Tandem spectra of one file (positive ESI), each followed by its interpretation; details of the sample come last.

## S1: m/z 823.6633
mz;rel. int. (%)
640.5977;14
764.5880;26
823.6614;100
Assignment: Best ion formula, uncertain: C46H93N2NaO6P+. This scan alone may not settle the call. RT = 494 s

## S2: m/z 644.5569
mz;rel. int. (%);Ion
171.1166;4;
211.1480;4;C16H19+
213.1639;4;C16H21+
215.1792;4;
227.1790;7;C17H23+
269.2260;7;C20H29+
293.2264;26;C22H29+
311.2371;46;C22H31O+
329.2473;7;C22H33O2+
385.2734;46;
387.2895;4;C25H39O3+
609.5229;52;C41H69O3+ (H2O + NH3 lost)
627.5330;100;C41H71O4+ (NH3 lost)
644.5588;64;C41H74NO4+ precursor
Assignment: Best ion formula, uncertain: C41H74NO4+. RT = 474 s

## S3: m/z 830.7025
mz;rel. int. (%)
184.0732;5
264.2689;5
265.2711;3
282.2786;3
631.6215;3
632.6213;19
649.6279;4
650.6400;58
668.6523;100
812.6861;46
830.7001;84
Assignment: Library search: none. Formula: undetermined. Mass differences fit C6H10O5 to 668.6523, C6H12O6 to 650.6400. RT = 489 s

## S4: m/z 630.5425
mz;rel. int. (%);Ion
213.1584;8;
227.1852;9;
250.2538;14;C17H32N+
262.2539;100;C18H32N+
280.2656;16;
293.2256;19;
311.2348;25;
368.3857;13;
595.4882;11;
595.5197;8;
612.6068;21;
613.4599;7;
613.5166;32;C38H70NaO4+ (NH3 lost)
630.5401;36;C38H73NNaO4+ precursor
Assignment: Tentatively the lipid Cer 38:2;O3 (C38H73NO4, [M+Na]+). RT = 463 s

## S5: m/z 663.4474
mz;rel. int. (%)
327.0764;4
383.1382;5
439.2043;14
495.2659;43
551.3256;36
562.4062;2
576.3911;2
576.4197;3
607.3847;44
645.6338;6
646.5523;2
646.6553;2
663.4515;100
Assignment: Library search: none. Formula: undetermined. Mass differences fit C4H8 to 607.3847. RT = 537 s

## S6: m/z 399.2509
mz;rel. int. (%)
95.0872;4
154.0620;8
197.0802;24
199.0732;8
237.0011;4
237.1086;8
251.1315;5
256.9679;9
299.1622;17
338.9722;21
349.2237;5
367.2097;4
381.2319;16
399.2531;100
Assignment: [M+H]+ of C18H39O7P; best candidate, uncertain: Tri(butoxyethyl)phosphate, CCCCOCCOP(=O)(OCCOCCCC)OCCOCCCC. RT = 531 s

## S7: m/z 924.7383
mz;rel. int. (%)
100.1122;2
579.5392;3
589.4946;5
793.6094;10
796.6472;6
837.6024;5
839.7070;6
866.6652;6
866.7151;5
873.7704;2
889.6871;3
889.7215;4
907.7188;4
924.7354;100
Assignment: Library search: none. Formula: undetermined. Mass differences fit NH3 to 907.7188. Fragments with one fitting formula: 100.1122 C6H14N+. RT = 543 s

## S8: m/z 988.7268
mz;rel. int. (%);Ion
262.2505;11;
616.5978;11;
628.5933;32;
629.4863;6;
630.6138;6;
646.6116;72;C42H80NO3+
727.4562;13;
770.5135;9;
808.6635;38;
826.6640;15;C44H92NO12+
954.7191;4;
970.7181;100;C54H100NO13+ (H2O lost)
Assignment: Tentatively the lipid Hex2Cer 42:2;O3 (C54H101NO14, [M+H]+). RT = 456 s

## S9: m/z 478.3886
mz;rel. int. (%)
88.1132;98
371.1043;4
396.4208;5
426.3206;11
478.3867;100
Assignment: Composition C29H52NO4+; not identified further. This scan alone may not settle the call. RT = 478 s

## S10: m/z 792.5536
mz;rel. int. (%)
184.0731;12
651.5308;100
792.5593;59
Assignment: Best ion formula, uncertain: C45H79NO8P+. This scan alone may not settle the call. RT = 415 s

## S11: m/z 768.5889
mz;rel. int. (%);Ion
184.0733;31;C5H15NO4P+
341.3047;7;C21H41O3+
627.5315;76;C41H71O4+
760.5815;5;
768.5785;100;
Assignment: Likely formula C44H82NO7P ([M+H]+, ion C44H83NO7P+). RT = 405 s

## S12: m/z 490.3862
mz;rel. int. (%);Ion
55.0628;4;
83.0881;12;
100.1125;68;C6H14N+
473.3346;4;
490.3882;100;C30H52NO4+ precursor
Assignment: Likely formula C30H51NO4 ([M+H]+, ion C30H52NO4+). RT = 485 s

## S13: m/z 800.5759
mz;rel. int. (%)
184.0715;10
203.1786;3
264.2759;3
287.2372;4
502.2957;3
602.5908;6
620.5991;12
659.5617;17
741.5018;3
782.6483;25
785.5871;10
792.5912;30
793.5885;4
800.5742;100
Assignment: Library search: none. Formula: undetermined. Mass differences fit C3H9N to 741.5018, C2H8NO4P to 659.5617. RT = 390 s

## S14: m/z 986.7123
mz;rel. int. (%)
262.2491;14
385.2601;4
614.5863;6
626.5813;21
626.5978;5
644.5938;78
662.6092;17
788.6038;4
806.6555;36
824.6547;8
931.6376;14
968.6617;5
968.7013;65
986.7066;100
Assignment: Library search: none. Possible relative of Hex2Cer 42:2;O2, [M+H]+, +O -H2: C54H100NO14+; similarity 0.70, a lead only. Formula: undetermined. Mass differences fit H2O to 968.7013, C6H12O6 to 806.6555, C12H20O10 to 662.6092. RT = 426 s

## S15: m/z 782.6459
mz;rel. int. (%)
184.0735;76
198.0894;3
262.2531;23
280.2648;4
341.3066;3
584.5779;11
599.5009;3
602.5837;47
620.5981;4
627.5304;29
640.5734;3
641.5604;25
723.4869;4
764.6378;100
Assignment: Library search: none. Formula: undetermined. Mass differences fit H2O to 764.6378, C6H12O6 to 602.5837. RT = 448 s

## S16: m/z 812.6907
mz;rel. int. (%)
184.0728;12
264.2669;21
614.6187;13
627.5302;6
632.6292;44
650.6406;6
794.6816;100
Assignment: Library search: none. Formula: undetermined. Mass differences fit H2O to 794.6816, C6H12O6 to 632.6292. RT = 494 s

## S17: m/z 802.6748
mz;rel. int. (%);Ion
184.0738;9;
264.2697;3;
604.5944;8;
622.6101;49;C40H80NO3+
640.6220;100;C40H82NO4+
784.6537;20;
Assignment: Likely the lipid HexCer 40:0;O3 (C46H91NO9, [M+H]+). RT = 458 s

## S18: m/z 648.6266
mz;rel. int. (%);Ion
250.2523;10;C17H32N+
262.2521;51;C18H32N+
280.2629;17;C18H34NO+
368.3878;5;C24H50NO+
600.6049;8;C41H78NO+ (CH4O2 lost)
612.6047;30;C42H78NO+ (2 H2O lost)
630.6141;100;
648.6246;26;C42H82NO3+ precursor
Assignment: Composition C42H82NO3+; not identified further. RT = 514 s

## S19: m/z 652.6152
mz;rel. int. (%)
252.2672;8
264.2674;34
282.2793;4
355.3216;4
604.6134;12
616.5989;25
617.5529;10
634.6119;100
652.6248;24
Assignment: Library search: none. Formula: undetermined. Mass differences fit 2 H2O to 616.5989, CH4S to 604.6134. RT = 504 s

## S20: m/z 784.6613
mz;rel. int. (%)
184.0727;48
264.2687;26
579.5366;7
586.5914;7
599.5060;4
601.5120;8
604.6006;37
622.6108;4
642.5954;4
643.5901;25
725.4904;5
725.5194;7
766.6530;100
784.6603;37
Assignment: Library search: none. Formula: undetermined. Mass differences fit H2O to 766.6530, C6H12O6 to 604.6006. RT = 466 s

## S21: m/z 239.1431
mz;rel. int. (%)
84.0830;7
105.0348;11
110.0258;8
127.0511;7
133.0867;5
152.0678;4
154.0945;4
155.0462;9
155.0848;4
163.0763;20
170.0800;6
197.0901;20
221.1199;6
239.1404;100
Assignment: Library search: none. Formula: undetermined. Fragments with one fitting formula: 155.0848 C12H11+, 133.0867 C6H13O3+. Often a marker: 133.0867 (polyethylene glycol unit); isomers are possible. RT = 511 s

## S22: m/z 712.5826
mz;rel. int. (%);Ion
227.1777;3;
251.1827;2;
293.2266;4;C22H29+
311.2380;4;C22H31O+
367.3191;53;C23H43O3+
385.2701;7;
439.3263;3;
439.3455;4;
551.5009;6;C35H67O4+
551.5242;3;
677.5346;12;
677.5557;7;
695.5544;19;
712.5853;100;C45H78NO5+ precursor
Assignment: Best ion formula, uncertain: C45H78NO5+. RT = 481 s

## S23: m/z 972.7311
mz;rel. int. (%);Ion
262.2522;15;C18H32N+
612.6016;15;
630.6157;77;C42H80NO2+
648.6256;12;C42H82NO3+
792.6688;39;C48H90NO7+
810.6805;11;C48H92NO8+
954.7198;100;C54H100NO12+ (H2O lost)
972.7311;81;C54H102NO13+ precursor
Assignment: Tentatively the lipid Hex2Cer 42:2;O2 (C54H101NO13, [M+H]+). RT = 456 s

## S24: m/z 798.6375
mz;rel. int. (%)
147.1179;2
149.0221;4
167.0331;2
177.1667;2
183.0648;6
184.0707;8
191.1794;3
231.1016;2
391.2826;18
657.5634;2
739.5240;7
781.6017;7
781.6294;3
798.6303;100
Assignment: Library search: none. Formula: undetermined. RT = 499 s

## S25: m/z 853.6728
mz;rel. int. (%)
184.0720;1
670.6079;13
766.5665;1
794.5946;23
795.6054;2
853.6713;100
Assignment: Composition C47H95N2NaO7P+; not identified further. This ion alone may not settle the call. RT = 454 s

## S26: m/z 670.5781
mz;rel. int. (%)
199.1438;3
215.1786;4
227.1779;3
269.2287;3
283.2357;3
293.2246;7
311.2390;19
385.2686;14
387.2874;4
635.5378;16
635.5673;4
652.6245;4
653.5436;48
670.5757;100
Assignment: Best ion formula, uncertain: C43H76NO4+. This scan alone may not settle the call. RT = 481 s

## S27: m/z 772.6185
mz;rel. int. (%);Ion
184.0733;19;C5H15NO4P+
198.0896;1;C6H17NO4P+
631.5624;13;C41H75O4+
772.6163;100;C44H87NO7P+ precursor
Assignment: Likely the lipid PC O-36:2 (C44H86NO7P, [M+H]+). RT = 443 s

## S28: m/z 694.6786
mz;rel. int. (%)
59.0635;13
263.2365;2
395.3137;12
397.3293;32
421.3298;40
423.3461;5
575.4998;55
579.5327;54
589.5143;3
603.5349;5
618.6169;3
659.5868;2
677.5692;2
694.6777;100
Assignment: Likely inorganic or metal-containing ion. This scan alone may not settle the call. RT = 522 s

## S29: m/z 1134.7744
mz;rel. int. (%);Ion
264.2687;8;C18H34N+
612.6075;8;
630.6176;64;C42H80NO2+
648.6265;13;C42H82NO3+
792.6640;7;
810.6789;3;
954.7200;16;C54H100NO12+
972.7291;8;C54H102NO13+
1116.7684;83;
1134.7836;100;C60H112NO18+ precursor
Assignment: Composition C60H112NO18+; not identified further. RT = 444 s

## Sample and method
Run type: pooled QC
Project: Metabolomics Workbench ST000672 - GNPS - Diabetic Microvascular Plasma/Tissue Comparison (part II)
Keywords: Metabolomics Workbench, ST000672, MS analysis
